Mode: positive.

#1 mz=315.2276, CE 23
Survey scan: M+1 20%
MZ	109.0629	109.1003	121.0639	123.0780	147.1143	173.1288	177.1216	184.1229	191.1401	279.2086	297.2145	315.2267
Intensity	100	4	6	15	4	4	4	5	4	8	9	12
Ion formula probably C19H32NaO2+. A better scan would help confirm this. It comes off at 10.6 min.

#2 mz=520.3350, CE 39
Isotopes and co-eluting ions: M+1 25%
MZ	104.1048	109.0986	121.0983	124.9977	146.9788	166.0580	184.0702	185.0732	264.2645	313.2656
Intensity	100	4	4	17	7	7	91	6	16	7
The ion is C26H51NO7P+. A better scan would help confirm this. Some main peaks are unassigned, so the spectrum may be mixed. It comes off at 10.6 min.

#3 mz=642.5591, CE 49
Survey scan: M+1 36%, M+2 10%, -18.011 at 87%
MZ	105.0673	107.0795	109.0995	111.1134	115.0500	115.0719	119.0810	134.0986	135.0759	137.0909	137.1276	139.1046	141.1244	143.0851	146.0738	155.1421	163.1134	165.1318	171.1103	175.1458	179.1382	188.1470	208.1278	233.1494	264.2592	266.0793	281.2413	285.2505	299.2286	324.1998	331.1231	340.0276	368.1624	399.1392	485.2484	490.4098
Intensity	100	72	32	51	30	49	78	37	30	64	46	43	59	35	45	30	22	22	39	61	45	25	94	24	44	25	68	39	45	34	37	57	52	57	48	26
Ion formula probably C38H76NO6+. A better scan would help confirm this. Some main peaks are unassigned, so the spectrum may be mixed. It comes off at 10.6 min.

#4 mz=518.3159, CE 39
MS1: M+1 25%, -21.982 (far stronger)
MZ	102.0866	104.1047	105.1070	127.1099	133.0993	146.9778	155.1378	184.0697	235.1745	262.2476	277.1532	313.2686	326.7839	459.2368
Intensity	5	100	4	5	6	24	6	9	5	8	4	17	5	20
Ion formula probably C24H50NNaO7P+. A better scan would help confirm this. Some main peaks are unassigned, so the spectrum may be mixed. It comes off at 10.7 min.

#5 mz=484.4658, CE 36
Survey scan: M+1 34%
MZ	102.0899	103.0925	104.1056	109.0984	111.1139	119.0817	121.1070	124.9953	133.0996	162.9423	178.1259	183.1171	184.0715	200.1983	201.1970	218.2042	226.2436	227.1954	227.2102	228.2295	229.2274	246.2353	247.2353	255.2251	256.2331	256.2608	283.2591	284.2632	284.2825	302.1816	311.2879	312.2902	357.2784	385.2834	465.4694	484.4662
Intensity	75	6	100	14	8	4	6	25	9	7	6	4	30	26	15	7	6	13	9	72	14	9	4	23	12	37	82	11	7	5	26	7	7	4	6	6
Fragments with one fitting formula: 133.0996 C10H13+, 104.1056 C5H14NO+. Formula: undetermined. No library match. It comes off at 10.7 min.

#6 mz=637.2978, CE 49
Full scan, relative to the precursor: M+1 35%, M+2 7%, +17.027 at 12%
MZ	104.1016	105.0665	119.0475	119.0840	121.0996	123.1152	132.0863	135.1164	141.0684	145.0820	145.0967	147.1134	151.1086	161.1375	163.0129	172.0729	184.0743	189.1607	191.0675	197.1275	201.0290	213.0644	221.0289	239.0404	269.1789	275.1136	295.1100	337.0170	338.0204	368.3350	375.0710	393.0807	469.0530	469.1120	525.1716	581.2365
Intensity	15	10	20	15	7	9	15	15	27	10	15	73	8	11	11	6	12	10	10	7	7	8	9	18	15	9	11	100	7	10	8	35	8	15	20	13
Ion formula probably C23H46N6NaO13+. It comes off at 10.7 min.
Possible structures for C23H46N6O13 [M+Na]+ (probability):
- Neomycin, NCC1OC(OC2C(CO)OC(OC3C(O)C(N)CC(N)C3OC3OC(CN)C(O)C(O)C3N)C2O)C(N)C(O)C1O, p=0.28
- not listed, p=0.72
Annotated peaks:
- 581.2365 = C19H38N6NaO13+ (C4H8 lost)
- 525.1716 = C15H30N6NaO13+
- 469.1120 = C11H22N6NaO13+
- 269.1789 = C9H25N4O5+
- 221.0289 = C8H5N4O4+
- 213.0644 = C12H9N2O2+
- 184.0743 = C12H10NO+
- 161.1375 = C6H17N4O+
- 151.1086 = C8H16NaO+
- 141.0684 = C11H9+
- 135.1164 = C10H15+
- 123.1152 = C9H15+
- 121.0996 = C9H13+
- 119.0840 = C9H11+
- 119.0475 = C8H7O+

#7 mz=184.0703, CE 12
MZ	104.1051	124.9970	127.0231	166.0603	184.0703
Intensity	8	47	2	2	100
Precursor loses C3H9N to 124.9970. Tentative formulas, best first: C7H10N3O3+ 0.85. The first would be C7H9N3O3 as [M+H]+. Under C7H10N3O3+: fragment formulas: 166.0603 C7H8N3O2+, 124.9970 C4HN2O3+. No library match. It comes off at 10.7 min.

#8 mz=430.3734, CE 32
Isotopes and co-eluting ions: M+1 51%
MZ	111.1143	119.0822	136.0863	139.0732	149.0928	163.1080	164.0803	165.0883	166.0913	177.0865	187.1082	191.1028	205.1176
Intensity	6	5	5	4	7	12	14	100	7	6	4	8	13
The ion is C29H49O2+. What was isolated is the M+1 isotope of that ion. It comes off at 10.7 min.

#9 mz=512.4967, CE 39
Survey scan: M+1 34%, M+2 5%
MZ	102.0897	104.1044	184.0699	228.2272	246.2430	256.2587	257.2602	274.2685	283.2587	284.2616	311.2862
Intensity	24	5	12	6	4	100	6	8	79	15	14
Ion formula probably C32H66NO3+. A better scan would help confirm this. Some main peaks are unassigned, so the spectrum may be mixed. It comes off at 10.8 min.

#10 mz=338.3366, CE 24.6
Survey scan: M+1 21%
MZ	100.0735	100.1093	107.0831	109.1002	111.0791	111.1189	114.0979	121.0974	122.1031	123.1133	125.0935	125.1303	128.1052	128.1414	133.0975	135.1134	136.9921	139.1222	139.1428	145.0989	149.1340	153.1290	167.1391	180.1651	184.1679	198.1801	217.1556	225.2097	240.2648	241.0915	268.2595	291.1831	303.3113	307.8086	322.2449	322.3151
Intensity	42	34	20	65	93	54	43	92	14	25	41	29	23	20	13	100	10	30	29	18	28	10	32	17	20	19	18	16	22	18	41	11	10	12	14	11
Fragments with one fitting formula: 128.1414 C8H18N+, 109.1002 C8H13+. Formula: undetermined. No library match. It comes off at 10.8 min.

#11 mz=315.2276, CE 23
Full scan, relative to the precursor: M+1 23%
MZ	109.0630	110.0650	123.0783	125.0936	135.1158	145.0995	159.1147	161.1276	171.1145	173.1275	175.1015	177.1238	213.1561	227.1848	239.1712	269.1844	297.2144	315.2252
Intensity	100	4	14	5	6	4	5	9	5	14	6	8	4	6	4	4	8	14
The ion is C21H31O2+. A better scan would help confirm this. It comes off at 10.8 min.
Annotated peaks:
- 171.1145 = C13H15+
- 159.1147 = C12H15+
- 145.0995 = C11H13+
- 135.1158 = C10H15+
- 109.0630 = C7H9O+

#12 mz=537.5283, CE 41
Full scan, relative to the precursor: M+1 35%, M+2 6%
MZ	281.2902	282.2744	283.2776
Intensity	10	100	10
The ion is C34H69N2O2+. A better scan would help confirm this. Some main peaks are unassigned, so the spectrum may be mixed. It comes off at 10.9 min.

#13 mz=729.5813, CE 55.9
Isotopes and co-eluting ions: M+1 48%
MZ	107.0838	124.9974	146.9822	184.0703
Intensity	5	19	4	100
The ion is C41H82N2O6P+. A better scan would help confirm this. It comes off at 10.9 min.

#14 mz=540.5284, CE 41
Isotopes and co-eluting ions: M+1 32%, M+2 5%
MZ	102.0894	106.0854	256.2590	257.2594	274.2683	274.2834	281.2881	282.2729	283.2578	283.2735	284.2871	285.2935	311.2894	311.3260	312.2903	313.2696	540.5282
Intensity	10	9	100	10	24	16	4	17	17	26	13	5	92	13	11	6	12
The ion is C34H70NO3+. A better scan would help confirm this. Some main peaks are unassigned, so the spectrum may be mixed. It comes off at 11.0 min.

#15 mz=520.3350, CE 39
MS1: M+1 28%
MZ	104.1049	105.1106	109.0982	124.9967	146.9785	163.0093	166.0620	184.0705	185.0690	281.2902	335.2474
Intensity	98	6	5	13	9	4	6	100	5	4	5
The ion is C26H51NO7P+. A better scan would help confirm this. It comes off at 11.0 min.

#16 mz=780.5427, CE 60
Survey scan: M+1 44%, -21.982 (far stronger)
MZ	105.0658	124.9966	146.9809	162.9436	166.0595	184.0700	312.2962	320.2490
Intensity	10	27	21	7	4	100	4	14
The ion is C44H79NO8P+. A better scan would help confirm this. It comes off at 11.0 min.

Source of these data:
Organism: Homo sapiens
Instrument: Agilent 6550 QTOF
Material: follicular fluid
Method: RPLC positive mode
Clinical group: unexplained infertility
This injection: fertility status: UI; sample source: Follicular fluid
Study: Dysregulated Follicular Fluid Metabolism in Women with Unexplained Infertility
